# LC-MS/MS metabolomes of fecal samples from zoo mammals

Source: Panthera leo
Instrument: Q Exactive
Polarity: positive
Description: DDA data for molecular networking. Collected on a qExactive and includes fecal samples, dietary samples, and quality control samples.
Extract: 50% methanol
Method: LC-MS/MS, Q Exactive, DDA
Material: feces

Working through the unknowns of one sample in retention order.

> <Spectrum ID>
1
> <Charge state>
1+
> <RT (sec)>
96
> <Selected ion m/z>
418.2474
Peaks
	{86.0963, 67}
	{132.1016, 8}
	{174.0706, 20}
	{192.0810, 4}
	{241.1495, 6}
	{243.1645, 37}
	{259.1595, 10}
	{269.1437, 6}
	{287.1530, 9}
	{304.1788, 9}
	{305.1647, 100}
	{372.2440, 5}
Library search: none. Formula: undetermined. Low-mass fragments fit 132.1016 C6H14NO2+, 86.0963 C5H12N+. Often a marker: 86.0963 (leucine or isoleucine immonium); isomers are possible.

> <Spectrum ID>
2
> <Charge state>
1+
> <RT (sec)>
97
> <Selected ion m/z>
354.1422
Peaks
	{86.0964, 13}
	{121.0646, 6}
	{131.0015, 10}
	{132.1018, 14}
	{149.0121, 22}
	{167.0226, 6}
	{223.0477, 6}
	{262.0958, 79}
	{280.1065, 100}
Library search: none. Formula: undetermined. Low-mass fragments fit 132.1018 C6H14NO2+, 121.0646 C8H9O+, 86.0964 C5H12N+.

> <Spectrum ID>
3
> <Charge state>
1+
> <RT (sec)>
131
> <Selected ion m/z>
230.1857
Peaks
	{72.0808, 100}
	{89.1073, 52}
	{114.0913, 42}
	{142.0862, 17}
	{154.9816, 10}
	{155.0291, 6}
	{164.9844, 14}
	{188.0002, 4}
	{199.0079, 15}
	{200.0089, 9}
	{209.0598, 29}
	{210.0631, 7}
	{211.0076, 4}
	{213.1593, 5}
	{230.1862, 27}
Ion formula probably C11H24N3O2+. Confidence 0.54.
Annotated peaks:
230.1862: C11H24N3O2+ (precursor)
213.1593: C11H21N2O2+ loss of NH3
142.0862: C7H12NO2+ loss of C4H12N2
114.0913: C6H12NO+
89.1073: C4H13N2+
72.0808: C4H10N+

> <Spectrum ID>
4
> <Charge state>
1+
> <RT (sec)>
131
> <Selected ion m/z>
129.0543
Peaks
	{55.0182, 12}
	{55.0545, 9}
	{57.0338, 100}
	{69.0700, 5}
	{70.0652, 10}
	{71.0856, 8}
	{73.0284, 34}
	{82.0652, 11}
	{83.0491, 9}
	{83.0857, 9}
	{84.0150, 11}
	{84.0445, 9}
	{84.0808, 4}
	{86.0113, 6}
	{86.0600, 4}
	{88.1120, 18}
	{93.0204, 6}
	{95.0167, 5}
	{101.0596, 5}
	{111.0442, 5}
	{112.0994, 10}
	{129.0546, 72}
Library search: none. Formula: undetermined. Low-mass fragments fit 111.0442 C6H7O2+, 101.0596 C5H9O2+, 84.0445 C4H6NO+, 83.0491 C5H7O+, 73.0284 C3H5O2+, 69.0700 C5H9+, 57.0338 C3H5O+, 55.0545 C4H7+, 55.0182 C3H3O+.

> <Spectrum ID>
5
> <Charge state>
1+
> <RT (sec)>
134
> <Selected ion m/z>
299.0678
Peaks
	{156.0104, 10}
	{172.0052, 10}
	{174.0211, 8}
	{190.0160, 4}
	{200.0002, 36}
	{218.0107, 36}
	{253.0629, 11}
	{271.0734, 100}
Likely iron adduct ion: FeC11H19N2O4+. Confidence 0.75.

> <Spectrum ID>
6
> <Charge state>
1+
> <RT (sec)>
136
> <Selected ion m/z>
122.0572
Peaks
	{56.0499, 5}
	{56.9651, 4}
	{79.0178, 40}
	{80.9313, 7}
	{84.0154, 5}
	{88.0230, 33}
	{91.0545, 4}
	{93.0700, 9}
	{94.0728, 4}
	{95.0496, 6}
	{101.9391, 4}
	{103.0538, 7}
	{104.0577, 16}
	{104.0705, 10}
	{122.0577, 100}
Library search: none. Formula: undetermined. Low-mass fragments fit 56.0499 C3H6N+.

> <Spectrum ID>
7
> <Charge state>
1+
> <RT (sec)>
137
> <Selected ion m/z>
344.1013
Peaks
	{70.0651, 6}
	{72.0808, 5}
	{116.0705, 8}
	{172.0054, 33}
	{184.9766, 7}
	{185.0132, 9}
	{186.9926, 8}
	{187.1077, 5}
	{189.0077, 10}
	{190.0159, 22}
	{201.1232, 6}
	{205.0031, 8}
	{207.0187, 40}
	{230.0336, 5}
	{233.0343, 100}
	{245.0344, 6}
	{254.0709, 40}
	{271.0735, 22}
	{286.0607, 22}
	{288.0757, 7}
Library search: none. Formula: undetermined. Low-mass fragments fit 116.0705 C5H10NO2+, 70.0651 C4H8N+.

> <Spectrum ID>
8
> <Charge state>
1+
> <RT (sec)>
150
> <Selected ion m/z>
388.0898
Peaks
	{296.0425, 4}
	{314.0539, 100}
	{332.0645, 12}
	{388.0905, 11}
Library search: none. Tentative formulas, best first: C18H18ClF3NO3+ 0.62. Top candidate: [M+H]+ of C18H17ClF3NO3. If C18H18ClF3NO3+: assigned ions: 332.0645 C18H13ClF2NO+, 314.0539 C18H11ClF2N+.
